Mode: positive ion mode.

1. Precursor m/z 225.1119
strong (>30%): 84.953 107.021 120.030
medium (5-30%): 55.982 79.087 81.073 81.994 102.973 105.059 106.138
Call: Ion formula C12H17O4+; adduct and structure open. A better scan would help confirm this. Some main peaks are unassigned, so the spectrum may be mixed. Elutes at 11.8 min.

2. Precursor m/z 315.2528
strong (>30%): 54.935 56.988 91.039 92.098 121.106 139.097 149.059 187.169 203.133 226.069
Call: Ion C18H35O4+, likely [M+H]+ of C18H34O4; structure open. Some main peaks are unassigned, so the spectrum may be mixed. Elutes at 11.8 min.

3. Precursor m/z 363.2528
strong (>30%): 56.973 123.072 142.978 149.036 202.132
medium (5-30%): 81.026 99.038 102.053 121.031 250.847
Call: Ion formula probably C22H35O4+. A better scan would help confirm this. Some main peaks are unassigned, so the spectrum may be mixed. Elutes at 11.8 min.

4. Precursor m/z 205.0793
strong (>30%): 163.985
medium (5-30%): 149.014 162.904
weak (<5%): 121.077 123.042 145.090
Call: Ion formula probably C11H13N2S+. A better scan would help confirm this. Some main peaks are unassigned, so the spectrum may be mixed. Elutes at 11.9 min.

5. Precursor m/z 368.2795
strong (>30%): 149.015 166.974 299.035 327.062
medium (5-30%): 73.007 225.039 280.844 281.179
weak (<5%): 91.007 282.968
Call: Ion formula probably C21H38NO4+. A better scan would help confirm this. Some main peaks are unassigned, so the spectrum may be mixed. Elutes at 11.8 min.

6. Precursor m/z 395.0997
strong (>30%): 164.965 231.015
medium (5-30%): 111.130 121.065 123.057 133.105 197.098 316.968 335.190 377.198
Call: Unassigned. Elutes at 11.8 min.

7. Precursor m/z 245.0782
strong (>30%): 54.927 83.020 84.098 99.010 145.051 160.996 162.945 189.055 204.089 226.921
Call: Ion formula probably C12H14NaO4+. Some main peaks are unassigned, so the spectrum may be mixed. Elutes at 11.8 min.

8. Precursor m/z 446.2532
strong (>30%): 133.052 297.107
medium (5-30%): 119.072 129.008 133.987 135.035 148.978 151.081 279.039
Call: Ion formula C25H36NO6+; adduct and structure open. A better scan would help confirm this. Elutes at 11.8 min.

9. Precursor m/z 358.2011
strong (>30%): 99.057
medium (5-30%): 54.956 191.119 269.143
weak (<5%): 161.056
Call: Ion formula C21H28NO4+; adduct and structure open. A better scan would help confirm this. Some main peaks are unassigned, so the spectrum may be mixed. Elutes at 11.8 min.

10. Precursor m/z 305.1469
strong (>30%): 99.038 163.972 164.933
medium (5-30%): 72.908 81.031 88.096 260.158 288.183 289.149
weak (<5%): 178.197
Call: Ion formula probably C14H22N2NaO4+. This ion alone may not settle the call. Some main peaks are unassigned, so the spectrum may be mixed. Elutes at 11.9 min.

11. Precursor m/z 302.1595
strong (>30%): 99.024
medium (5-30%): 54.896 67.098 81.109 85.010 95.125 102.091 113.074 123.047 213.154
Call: Ion formula C14H24NO6+; adduct and structure open. A better scan would help confirm this. Elutes at 11.9 min.

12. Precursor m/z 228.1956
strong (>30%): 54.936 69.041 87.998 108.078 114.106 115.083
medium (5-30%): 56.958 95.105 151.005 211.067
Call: Ion formula probably C13H26NO2+. Some main peaks are unassigned, so the spectrum may be mixed. Elutes at 11.8 min.

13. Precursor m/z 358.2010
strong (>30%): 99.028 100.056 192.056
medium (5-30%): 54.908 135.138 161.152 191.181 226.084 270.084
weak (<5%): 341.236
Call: Ion formula probably C21H28NO4+. Some main peaks are unassigned, so the spectrum may be mixed. Elutes at 11.9 min.

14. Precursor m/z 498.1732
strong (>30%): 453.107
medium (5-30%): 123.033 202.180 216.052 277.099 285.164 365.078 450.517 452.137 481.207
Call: Ion formula probably C24H29NNaO9+. Elutes at 11.8 min.

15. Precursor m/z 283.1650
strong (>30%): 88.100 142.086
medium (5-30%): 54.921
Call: Ion formula probably C14H23N2O4+. A better scan would help confirm this. Elutes at 11.9 min.
Assigned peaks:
- 142.086: C7H12NO2+

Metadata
Organism or sample type: Homo sapiens
Instrument: Orbitrap Eclipse
Preparation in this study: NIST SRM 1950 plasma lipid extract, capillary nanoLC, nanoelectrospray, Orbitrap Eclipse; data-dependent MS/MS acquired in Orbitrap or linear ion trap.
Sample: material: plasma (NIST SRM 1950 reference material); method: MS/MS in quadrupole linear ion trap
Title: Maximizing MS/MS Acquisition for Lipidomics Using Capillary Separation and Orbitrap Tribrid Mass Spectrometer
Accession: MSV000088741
